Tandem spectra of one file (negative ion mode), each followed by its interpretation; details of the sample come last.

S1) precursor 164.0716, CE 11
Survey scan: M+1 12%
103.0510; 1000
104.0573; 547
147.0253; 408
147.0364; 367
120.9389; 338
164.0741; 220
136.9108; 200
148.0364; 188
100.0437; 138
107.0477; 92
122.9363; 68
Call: The ion is C9H10NO2-. This scan alone may not settle the call. Much of the strong signal is not assigned to this ion. tR 1.1 min.

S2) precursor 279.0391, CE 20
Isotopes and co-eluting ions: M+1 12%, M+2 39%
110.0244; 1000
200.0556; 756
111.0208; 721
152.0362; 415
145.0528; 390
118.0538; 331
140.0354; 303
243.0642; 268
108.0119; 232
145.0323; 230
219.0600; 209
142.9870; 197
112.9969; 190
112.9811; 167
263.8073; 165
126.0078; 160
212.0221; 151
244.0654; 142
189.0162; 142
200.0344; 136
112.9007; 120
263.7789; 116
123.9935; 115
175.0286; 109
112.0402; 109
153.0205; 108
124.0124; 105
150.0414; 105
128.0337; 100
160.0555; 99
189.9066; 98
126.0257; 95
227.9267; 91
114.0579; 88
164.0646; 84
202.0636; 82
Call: No annotation. tR 1.1 min.

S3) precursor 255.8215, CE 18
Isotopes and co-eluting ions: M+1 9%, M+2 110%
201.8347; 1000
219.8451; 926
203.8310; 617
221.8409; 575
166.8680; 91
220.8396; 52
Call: Reads as inorganic or metal-containing ion. Confidence 0.80. tR 1.5 min.

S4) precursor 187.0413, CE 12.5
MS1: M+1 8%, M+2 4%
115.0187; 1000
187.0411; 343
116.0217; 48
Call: Ranked ion formulas (unconfirmed): C8H11O3S- 0.63. If right, neutral C8H12O3S, [M-H]-. tR 4.2 min.

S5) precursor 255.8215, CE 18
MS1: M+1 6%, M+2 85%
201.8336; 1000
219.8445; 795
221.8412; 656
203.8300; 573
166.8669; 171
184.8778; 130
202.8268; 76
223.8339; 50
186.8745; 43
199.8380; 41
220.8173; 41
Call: Reads as inorganic or metal-containing ion. Confidence 0.80. tR 6.4 min.

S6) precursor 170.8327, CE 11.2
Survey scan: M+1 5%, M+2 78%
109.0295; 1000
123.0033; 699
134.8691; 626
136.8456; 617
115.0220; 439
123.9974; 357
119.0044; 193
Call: Precursor loses H2S to 136.8456. tR 8.0 min.

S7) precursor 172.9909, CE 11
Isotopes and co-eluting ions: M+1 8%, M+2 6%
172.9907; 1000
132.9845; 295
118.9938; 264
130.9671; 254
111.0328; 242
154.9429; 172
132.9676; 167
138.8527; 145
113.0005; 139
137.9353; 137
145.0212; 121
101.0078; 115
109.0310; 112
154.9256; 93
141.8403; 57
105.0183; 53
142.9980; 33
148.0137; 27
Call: Not annotated. tR 11.1 min.

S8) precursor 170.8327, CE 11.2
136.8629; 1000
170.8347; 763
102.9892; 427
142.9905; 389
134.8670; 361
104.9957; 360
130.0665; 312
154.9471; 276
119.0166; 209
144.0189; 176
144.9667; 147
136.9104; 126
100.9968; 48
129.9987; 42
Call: Reads as inorganic or metal-containing ion. This scan alone may not settle the call. Confidence 0.78. tR 11.2 min.

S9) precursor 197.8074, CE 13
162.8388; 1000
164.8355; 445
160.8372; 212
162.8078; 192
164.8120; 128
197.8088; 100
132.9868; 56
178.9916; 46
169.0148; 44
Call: Reads as inorganic or metal-containing ion. Confidence 0.80. tR 12.1 min.

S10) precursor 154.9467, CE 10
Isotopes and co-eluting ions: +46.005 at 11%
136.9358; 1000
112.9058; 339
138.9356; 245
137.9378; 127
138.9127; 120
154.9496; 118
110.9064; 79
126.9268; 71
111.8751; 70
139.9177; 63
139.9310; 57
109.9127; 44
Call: Reads as inorganic or metal-containing ion. Confidence 0.80. tR 16.6 min.

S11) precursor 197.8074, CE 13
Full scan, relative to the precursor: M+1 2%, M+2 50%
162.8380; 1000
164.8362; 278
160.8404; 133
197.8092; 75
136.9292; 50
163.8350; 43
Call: Reads as inorganic or metal-containing ion. Confidence 0.80. tR 16.8 min.

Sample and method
Species: Homo sapiens
MS platform: Agilent 6550 QTOF
Study design: Case-control metabolomics of follicular fluid from women undergoing IVF, comparing women with unexplained infertility to controls whose male partners had abnormal semen parameters. Samples were analysed by HILIC and reversed-phase LC-MS/MS in positive and negative modes.
Clinical group: unexplained infertility
Material: follicular fluid
Method: HILIC negative mode
Run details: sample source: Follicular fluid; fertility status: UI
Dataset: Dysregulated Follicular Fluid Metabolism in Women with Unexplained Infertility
